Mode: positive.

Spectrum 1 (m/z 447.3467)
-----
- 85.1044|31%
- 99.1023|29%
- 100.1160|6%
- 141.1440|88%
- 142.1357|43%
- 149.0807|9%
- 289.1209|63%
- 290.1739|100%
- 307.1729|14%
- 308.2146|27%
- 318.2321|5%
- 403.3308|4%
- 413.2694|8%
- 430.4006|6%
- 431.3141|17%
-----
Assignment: Tentative composition C28H47O4+. Some main peaks are unassigned, so the spectrum may be mixed. It comes off at 15.8 min.

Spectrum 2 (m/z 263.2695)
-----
- 104.9922|9%
- 132.1384|100% <C7H18NO+ (C7H17NO lost)>
-----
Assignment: Tentative composition C14H35N2O2+. It comes off at 14.8 min.

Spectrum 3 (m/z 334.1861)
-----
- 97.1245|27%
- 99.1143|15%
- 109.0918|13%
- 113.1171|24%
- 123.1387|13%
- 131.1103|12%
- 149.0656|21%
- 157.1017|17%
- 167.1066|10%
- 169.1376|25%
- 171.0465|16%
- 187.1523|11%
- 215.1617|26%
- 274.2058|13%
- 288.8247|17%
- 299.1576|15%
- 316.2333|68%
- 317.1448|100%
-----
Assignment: Tentative composition C15H28NO7+. A better scan would help confirm this. Some main peaks are unassigned, so the spectrum may be mixed. It comes off at 15.3 min.

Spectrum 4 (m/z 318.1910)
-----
- 95.0852|7% <C7H11+>
- 97.0646|42% <C6H9O+>
- 99.0439|100% <C5H7O2+>
- 101.0596|13% <C5H9O2+>
- 109.0649|4% <C7H9O+>
- 111.0440|5% <C6H7O2+>
- 113.0595|8% <C6H9O2+>
- 115.0753|31% <C6H11O2+>
- 123.0805|7% <C8H11O+ (C7H17NO5 lost)>
- 137.0963|4% <C9H13O+ (C6H15NO5 lost)>
- 141.0912|6% <C8H13O2+ (C7H15NO4 lost)>
- 145.0496|5% <C6H9O4+ (C9H19NO2 lost)>
- 157.0860|39% <C8H13O3+ (C7H15NO3 lost)>
- 169.0861|5% <C9H13O3+ (C6H15NO3 lost)>
- 318.1891|9% <C15H28NO6+ (precursor)>
-----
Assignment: C15H28NO6+; most likely C15H24O6 as [M+NH4]+. No structure assigned. It comes off at 14.3 min.
Ranked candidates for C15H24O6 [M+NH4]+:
CC=COC1C(C2COC(C)(C)O2)OC2OC(C)(C)OC21, p=11%
other, p=89%

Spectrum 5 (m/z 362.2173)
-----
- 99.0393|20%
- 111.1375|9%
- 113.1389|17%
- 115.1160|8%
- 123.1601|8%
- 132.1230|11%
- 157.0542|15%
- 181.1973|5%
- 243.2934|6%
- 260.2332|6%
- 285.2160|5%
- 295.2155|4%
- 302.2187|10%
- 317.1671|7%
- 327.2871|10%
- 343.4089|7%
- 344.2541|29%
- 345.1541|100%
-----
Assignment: Ion formula C17H32NO7+; adduct and structure open. A better scan would help confirm this. Some main peaks are unassigned, so the spectrum may be mixed. It comes off at 14.1 min.

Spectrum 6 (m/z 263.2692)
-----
- 104.9922|9%
- 132.1385|100% <C7H18NO+ (C7H17NO lost)>
-----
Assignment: Tentative composition C14H35N2O2+. It comes off at 14.4 min.

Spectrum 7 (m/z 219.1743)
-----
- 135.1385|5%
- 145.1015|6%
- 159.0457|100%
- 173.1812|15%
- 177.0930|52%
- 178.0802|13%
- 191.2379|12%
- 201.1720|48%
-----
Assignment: Tentative composition C15H23O+. A better scan would help confirm this. Some main peaks are unassigned, so the spectrum may be mixed. It comes off at 14.4 min.

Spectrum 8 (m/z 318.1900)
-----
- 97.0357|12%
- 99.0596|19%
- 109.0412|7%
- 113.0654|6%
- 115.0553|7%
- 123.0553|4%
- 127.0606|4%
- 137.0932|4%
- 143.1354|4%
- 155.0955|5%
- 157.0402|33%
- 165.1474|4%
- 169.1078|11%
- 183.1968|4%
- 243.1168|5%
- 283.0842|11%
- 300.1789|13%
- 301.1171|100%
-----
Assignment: Ion formula C15H28NO6+; adduct and structure open. A better scan would help confirm this. Some main peaks are unassigned, so the spectrum may be mixed. It comes off at 15.1 min.

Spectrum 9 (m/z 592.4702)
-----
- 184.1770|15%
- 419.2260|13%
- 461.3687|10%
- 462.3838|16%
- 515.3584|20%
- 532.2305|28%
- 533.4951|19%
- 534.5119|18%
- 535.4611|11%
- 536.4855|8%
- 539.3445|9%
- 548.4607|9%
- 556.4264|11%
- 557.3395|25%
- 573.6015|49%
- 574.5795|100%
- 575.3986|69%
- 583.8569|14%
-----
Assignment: Ion formula C32H67NO6P+; adduct and structure open. A better scan would help confirm this. Some main peaks are unassigned, so the spectrum may be mixed. It comes off at 14.7 min.

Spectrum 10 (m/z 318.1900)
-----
- 95.0854|6% <C7H11+>
- 97.0646|41% <C6H9O+>
- 99.0439|100% <C5H7O2+>
- 101.0596|16% <C5H9O2+>
- 109.0651|5% <C7H9O+>
- 111.0442|4% <C6H7O2+>
- 113.0595|9% <C6H9O2+>
- 115.0754|38% <C6H11O2+>
- 123.0801|7% <C8H11O+ (C7H17NO5 lost)>
- 125.0598|5% <C7H9O2+ (C8H19NO4 lost)>
- 137.0966|4% <C9H13O+ (C6H15NO5 lost)>
- 141.0913|8% <C8H13O2+ (C7H15NO4 lost)>
- 145.0503|6% <C6H9O4+ (C9H19NO2 lost)>
- 157.0860|57% <C8H13O3+ (C7H15NO3 lost)>
- 165.0906|4% <C10H13O2+ (C5H15NO4 lost)>
- 169.0860|6% <C9H13O3+ (C6H15NO3 lost)>
- 203.0911|5% <C9H15O5+ (C6H13NO lost)>
- 318.1910|26% <C15H28NO6+ (precursor)>
-----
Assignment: C15H28NO6+; most likely C15H24O6 as [M+NH4]+. No structure assigned. It comes off at 15.5 min.
Ranked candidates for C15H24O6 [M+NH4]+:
CC=COC1C(C2COC(C)(C)O2)OC2OC(C)(C)OC21, p=11%
other, p=89%

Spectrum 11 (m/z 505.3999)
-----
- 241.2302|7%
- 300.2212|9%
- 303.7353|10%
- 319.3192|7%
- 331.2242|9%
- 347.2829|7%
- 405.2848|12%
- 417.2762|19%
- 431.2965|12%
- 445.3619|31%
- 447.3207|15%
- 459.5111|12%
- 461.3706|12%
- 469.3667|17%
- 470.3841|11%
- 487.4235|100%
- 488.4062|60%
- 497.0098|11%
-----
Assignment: Tentative composition C30H53N2O4+. A better scan would help confirm this. Some main peaks are unassigned, so the spectrum may be mixed. It comes off at 15.6 min.

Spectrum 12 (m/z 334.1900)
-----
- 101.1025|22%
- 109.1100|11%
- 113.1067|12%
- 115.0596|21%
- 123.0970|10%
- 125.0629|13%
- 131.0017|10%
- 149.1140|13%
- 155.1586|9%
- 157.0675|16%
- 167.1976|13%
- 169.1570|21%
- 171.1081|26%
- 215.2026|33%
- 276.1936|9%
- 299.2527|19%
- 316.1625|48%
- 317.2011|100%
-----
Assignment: Small ions: 113.1067 C6H13N2+. It comes off at 16.4 min.

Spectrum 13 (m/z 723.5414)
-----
- 146.9820|12% <C2H5NaO4P+>
- 540.4757|100%
- 664.4681|39% <C36H68NNaO6P+ (C3H9N lost)>
-----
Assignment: Tentatively the lipid SM 34:2;O2 (C39H77N2O6P, [M+Na]+). It comes off at 16.4 min.

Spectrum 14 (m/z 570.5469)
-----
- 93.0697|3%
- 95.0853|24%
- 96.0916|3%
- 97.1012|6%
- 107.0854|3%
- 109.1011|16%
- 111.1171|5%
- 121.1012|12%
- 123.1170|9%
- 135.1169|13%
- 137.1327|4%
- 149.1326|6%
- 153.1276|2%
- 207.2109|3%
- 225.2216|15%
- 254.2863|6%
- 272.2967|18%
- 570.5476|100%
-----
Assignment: Small ions: 153.1276 C10H17O+, 149.1326 C11H17+, 137.1327 C10H17+, 135.1169 C10H15+, 123.1170 C9H15+, 121.1012 C9H13+, 111.1171 C8H15+, 109.1011 C8H13+, 107.0854 C8H11+, 97.1012 C7H13+, 95.0853 C7H11+, 93.0697 C7H9+. It comes off at 16.2 min.

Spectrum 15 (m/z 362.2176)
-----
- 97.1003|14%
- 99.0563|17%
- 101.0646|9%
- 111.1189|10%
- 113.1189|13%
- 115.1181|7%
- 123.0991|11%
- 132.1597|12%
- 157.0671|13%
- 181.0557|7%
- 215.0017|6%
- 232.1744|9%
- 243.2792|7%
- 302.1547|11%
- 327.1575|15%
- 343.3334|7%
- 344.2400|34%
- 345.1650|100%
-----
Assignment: Ion formula C17H32NO7+; adduct and structure open. A better scan would help confirm this. Some main peaks are unassigned, so the spectrum may be mixed. It comes off at 15.6 min.

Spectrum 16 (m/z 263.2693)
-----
- 104.9923|9%
- 132.1385|100% <C7H18NO+ (C7H17NO lost)>
- 245.1539|4%
-----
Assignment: Tentative composition C14H35N2O2+. It comes off at 15.4 min.

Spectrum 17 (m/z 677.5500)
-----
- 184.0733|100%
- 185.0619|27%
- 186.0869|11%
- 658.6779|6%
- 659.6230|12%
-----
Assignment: Likely inorganic or metal-containing ion. A better scan would help confirm this. It comes off at 16.1 min.

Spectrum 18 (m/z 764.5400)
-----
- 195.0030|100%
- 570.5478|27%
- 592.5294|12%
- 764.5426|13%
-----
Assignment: Tentative composition C40H79NO10P+. A better scan would help confirm this. Some main peaks are unassigned, so the spectrum may be mixed. It comes off at 16.1 min.

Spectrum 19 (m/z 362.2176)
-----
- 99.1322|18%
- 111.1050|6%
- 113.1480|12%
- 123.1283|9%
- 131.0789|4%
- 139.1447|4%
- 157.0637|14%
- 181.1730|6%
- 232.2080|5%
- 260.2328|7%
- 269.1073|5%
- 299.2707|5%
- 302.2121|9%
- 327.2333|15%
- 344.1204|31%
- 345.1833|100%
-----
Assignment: Ion formula C17H32NO7+; adduct and structure open. A better scan would help confirm this. Some main peaks are unassigned, so the spectrum may be mixed. It comes off at 14.9 min.

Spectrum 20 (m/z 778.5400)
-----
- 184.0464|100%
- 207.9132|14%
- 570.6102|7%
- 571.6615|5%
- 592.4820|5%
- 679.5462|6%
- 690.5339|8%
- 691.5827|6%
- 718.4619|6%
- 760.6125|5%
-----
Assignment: Tentative composition C44H77NO8P+. A better scan would help confirm this. It comes off at 16.2 min.

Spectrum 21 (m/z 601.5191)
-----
- 93.0697|12% <C7H9+>
- 95.0854|45% <C7H11+>
- 97.1010|15% <C7H13+>
- 107.0855|11% <C8H11+>
- 109.1012|28% <C8H13+>
- 111.1168|9% <C8H15+>
- 121.1013|25% <C9H13+>
- 123.1170|19% <C9H15+>
- 133.1014|6% <C10H13+>
- 135.1171|25% <C10H15+>
- 137.1327|9% <C10H17+>
- 149.1327|13% <C11H17+>
- 161.1328|7% <C12H17+>
- 163.1484|9% <C12H19+>
- 247.2424|8% <C18H31+>
- 263.2374|16% <C18H31O+>
- 265.2529|20% <C18H33O+>
- 601.5199|100% <C39H69O4+ (precursor)>
-----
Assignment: C39H69O4+; most likely C39H70O5 as [M+H-H2O]+. No structure assigned. It comes off at 15.5 min.

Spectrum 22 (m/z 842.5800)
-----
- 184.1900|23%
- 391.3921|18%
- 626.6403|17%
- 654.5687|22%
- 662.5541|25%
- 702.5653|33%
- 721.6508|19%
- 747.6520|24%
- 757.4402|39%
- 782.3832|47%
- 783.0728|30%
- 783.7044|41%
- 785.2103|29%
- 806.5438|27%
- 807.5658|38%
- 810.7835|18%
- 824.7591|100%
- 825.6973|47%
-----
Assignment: Tentative composition C50H76N5O6+. Another ion of the same compound would help confirm this. It comes off at 14.4 min.

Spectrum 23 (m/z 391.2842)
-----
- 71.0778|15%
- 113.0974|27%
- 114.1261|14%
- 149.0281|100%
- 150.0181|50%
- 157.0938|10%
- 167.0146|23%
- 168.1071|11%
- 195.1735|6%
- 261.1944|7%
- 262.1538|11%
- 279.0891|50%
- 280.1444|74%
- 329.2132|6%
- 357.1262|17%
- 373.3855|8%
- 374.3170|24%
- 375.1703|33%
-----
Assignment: Tentative composition C24H39O4+. Some main peaks are unassigned, so the spectrum may be mixed. It comes off at 15.3 min.

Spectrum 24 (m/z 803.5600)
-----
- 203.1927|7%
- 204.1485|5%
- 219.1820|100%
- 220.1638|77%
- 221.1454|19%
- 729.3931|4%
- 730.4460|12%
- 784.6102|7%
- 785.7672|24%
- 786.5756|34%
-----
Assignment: Tentative composition C48H73N4O6+. What was isolated is the M+2 isotope of that ion. It comes off at 14.5 min.

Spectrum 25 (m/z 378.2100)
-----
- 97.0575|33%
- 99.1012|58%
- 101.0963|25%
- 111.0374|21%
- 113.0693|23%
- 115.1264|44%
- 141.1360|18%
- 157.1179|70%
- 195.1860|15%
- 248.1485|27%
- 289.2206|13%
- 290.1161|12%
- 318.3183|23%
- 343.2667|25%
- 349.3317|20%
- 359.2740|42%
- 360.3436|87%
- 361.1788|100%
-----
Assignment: Small ions: 101.0963 C6H13O+. It comes off at 15.9 min.

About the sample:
Acquired on: LTQ Velos ETD
Preparation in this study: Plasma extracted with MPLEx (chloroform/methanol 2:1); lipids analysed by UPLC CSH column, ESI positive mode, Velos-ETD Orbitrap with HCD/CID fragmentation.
Method: LC-MS/MS lipidomics, positive mode
Run type: pooled QC
Project: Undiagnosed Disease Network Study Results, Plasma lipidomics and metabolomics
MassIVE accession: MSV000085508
